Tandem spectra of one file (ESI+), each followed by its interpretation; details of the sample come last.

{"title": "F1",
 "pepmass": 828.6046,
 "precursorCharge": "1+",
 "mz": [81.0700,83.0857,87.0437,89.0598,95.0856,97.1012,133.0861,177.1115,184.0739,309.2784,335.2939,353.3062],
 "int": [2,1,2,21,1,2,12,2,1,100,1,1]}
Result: [M+NH4]+ of C42H82O14; a weak lead is CCCCCCCCC=CCCCCCCCC(=O)OCCOCCOCCOCCOCCOCCOCCOCCOCCOCCOCCOCCO or something close to it. (p = 0.68). Observed at 11.4 min.
Annotated peaks: 309.2784 = C20H37O2+ | 133.0861 = C6H13O3+ | 89.0598 = C4H9O2+
Chance of each structure for C42H82O14 [M+NH4]+: CCCCCCCCC=CCCCCCCCC(=O)OCCOCCOCCOCCOCCOCCOCCOCCOCCOCCOCCOCCO (68%) | other (32%)

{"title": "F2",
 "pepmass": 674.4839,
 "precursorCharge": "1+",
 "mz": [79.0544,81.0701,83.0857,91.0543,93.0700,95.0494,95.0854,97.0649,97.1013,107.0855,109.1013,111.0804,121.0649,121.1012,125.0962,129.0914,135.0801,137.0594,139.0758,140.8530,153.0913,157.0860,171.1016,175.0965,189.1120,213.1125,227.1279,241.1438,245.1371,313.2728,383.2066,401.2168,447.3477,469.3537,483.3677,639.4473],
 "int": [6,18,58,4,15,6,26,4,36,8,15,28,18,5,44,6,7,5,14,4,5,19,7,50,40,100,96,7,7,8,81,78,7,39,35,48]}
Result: Ion formula probably C36H68NO10+. Observed at 11.6 min.
Annotated peaks: 639.4473 = C36H63O9+ loss of H2O + NH3 | 483.3677 = C28H51O6+ loss of C8H17NO4 | 469.3537 = C27H49O6+ | 401.2168 = C20H33O8+ | 313.2728 = C19H37O3+ | 241.1438 = C13H21O4+ | 227.1279 = C12H19O4+ | 213.1125 = C11H17O4+ | 189.1120 = C9H17O4+ | 175.0965 = C8H15O4+ | 171.1016 = C9H15O3+ | 157.0860 = C8H13O3+ | 153.0913 = C9H13O2+ | 139.0758 = C8H11O2+ | 137.0594 = C8H9O2+ | 135.0801 = C9H11O+ | 129.0914 = C7H13O2+ | 125.0962 = C8H13O+ | 121.1012 = C9H13+ | 121.0649 = C8H9O+ | 111.0804 = C7H11O+ | 109.1013 = C8H13+ | 107.0855 = C8H11+ | 97.1013 = C7H13+ | 97.0649 = C6H9O+ | 95.0854 = C7H11+ | 95.0494 = C6H7O+ | 93.0700 = C7H9+ | 91.0543 = C7H7+ | 83.0857 = C6H11+ | 81.0701 = C6H9+ | 79.0544 = C6H7+

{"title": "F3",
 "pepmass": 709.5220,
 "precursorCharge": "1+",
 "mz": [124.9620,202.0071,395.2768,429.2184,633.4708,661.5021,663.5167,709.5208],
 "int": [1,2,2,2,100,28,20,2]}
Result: Neutral losses: CH2O2 to 663.5167. Tentative formulas, best first: C39H74NaO9+ 0.38; C36H73N2O11+ 0.11. Observed at 11.6 min.

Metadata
Source given for the study: environmental samples
Acquired on: Q Exactive
Sample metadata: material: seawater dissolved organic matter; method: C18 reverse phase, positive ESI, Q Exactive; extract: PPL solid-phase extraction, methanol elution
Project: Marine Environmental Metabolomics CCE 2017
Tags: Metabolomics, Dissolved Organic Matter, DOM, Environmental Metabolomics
